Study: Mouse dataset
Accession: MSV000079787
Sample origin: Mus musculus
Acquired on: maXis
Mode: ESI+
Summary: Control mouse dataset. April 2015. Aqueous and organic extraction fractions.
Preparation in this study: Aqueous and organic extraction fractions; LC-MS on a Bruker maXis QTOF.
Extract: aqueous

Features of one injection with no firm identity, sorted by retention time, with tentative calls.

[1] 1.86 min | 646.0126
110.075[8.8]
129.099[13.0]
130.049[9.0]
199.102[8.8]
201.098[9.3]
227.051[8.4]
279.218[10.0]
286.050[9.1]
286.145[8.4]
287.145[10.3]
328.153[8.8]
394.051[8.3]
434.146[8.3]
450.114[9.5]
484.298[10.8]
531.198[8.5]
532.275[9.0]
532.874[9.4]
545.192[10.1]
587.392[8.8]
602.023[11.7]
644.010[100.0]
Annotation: Neutral losses: CO2 to 602.023. Fragments with one fitting formula: 130.049 C5H8NO3+. No confident formula. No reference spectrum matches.

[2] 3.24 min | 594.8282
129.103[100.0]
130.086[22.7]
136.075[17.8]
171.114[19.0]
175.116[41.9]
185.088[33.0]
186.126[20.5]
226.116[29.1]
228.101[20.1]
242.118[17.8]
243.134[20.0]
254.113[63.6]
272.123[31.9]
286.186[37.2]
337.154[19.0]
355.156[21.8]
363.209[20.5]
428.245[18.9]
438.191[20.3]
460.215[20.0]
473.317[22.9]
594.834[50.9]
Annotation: No confident formula. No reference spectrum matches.

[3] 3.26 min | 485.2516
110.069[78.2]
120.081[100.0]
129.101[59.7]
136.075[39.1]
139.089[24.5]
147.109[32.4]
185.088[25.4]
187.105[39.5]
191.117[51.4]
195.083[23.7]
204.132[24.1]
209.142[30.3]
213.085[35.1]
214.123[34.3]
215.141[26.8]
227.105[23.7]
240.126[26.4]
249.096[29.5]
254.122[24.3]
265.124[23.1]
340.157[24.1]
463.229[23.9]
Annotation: No confident formula. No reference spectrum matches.

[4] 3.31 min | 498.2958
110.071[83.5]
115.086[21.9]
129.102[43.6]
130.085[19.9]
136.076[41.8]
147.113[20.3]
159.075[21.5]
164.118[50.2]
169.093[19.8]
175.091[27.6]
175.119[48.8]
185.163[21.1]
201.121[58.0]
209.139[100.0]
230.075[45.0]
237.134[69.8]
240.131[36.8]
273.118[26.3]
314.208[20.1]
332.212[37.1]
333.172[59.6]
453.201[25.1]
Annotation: Fragments with one fitting formula: 115.086 C5H11N2O+. No confident formula. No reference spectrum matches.

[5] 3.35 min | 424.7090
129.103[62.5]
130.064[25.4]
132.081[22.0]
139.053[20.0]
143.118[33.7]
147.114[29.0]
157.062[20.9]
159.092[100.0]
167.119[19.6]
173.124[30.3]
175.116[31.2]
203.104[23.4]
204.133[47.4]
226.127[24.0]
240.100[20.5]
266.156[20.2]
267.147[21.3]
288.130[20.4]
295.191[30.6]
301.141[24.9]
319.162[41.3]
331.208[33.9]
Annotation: Fragments with one fitting formula: 132.081 C9H10N+. No confident formula. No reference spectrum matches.

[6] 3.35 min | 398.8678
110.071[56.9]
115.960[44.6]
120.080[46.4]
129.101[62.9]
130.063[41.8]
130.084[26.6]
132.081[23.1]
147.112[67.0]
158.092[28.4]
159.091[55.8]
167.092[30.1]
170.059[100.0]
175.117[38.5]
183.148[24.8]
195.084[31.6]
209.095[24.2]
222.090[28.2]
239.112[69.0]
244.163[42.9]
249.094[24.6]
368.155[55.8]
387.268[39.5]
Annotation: Fragments with one fitting formula: 159.091 C10H11N2+, 132.081 C9H10N+. No confident formula. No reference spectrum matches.

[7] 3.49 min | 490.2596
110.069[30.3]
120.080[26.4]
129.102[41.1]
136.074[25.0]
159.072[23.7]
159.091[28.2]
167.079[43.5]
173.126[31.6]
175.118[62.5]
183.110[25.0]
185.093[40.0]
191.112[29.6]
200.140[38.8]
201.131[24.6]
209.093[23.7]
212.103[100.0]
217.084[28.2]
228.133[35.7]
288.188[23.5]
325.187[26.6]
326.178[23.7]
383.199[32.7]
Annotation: Fragments with one fitting formula: 159.091 C10H11N2+. No confident formula. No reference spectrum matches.

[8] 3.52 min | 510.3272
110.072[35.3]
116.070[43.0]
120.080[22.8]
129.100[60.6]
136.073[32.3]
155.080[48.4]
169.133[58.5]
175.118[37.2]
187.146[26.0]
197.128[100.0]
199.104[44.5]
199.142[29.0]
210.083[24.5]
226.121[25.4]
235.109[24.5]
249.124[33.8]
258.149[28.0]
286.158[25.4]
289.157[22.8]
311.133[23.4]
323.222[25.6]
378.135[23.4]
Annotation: C25H44N5O6+; most likely C25H43N5O6 as [M+H]+. No structure assigned. Class: Polypeptides. A better scan would help confirm this.
Ranked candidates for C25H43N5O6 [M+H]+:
  CC(C)C(N)C(=O)NC(C(=O)N1CCCC1C(=O)NC(C(=O)N1CCCC1C(=O)O)C(C)C)C(C)C (0.38)
  other (0.62)
Assigned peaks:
  116.070 C5H10NO2+
  155.080 C7H11N2O2+
  169.133 C9H17N2O+
  175.118 C6H15N4O2+
  197.128 C10H17N2O2+
  199.104 C4H15N4O5+
  226.121 C15H16NO+
  235.109 C15H13N3+•
  249.124 C13H17N2O3+
  258.149 C16H20NO2+
  311.133 C13H19N4O5+
  323.222 C19H31O4+

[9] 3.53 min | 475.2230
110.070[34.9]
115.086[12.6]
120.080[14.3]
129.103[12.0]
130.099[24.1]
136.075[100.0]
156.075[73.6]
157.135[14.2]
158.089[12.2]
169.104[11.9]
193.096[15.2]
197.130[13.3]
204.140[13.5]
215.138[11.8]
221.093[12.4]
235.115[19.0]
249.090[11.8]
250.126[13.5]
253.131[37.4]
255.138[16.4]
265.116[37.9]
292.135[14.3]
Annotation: Fragments with one fitting formula: 115.086 C5H11N2O+. No confident formula. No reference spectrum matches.

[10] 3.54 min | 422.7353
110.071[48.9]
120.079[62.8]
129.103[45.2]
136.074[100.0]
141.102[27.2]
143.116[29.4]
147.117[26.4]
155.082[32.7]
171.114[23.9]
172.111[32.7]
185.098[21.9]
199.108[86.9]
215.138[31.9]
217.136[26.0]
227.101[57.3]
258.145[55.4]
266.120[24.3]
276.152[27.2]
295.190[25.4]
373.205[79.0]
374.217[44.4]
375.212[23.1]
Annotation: Fragments with one fitting formula: 147.117 C11H15+. No confident formula. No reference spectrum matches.

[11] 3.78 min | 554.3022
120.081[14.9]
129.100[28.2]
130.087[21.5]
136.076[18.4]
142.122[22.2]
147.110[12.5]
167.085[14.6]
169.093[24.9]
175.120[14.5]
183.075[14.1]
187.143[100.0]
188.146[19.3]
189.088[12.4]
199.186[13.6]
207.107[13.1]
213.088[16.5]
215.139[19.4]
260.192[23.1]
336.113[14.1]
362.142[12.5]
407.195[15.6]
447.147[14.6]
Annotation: Fragments with one fitting formula: 130.087 C6H12NO2+. No confident formula. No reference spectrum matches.

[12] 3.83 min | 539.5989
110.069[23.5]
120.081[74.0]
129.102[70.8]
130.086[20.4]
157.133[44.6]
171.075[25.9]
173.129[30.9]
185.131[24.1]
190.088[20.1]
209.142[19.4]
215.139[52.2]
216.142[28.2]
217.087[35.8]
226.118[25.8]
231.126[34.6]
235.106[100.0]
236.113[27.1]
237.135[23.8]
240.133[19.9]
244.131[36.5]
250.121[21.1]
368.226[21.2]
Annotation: No confident formula. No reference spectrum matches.

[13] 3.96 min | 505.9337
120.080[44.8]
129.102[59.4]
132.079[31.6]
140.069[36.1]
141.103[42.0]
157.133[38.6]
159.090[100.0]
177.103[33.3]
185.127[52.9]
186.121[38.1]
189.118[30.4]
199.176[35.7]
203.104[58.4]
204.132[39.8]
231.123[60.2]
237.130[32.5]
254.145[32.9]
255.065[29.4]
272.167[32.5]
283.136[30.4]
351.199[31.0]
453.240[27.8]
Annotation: Fragments with one fitting formula: 141.103 C7H13N2O+. No confident formula. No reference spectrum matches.

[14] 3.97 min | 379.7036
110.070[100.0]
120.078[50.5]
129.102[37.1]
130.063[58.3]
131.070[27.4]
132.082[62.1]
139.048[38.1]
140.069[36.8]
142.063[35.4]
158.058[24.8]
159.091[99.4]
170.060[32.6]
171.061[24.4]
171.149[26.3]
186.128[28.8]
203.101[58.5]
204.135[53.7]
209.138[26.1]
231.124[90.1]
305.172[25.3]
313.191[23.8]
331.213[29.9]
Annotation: Fragments with one fitting formula: 159.091 C10H11N2+. No confident formula. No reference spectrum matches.

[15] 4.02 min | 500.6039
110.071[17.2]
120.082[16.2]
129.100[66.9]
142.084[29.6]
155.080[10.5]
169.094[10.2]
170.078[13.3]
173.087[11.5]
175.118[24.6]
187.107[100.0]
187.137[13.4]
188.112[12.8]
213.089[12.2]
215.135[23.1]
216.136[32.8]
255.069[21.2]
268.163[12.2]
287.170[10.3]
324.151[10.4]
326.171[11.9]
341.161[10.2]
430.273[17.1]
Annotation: No confident formula. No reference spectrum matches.
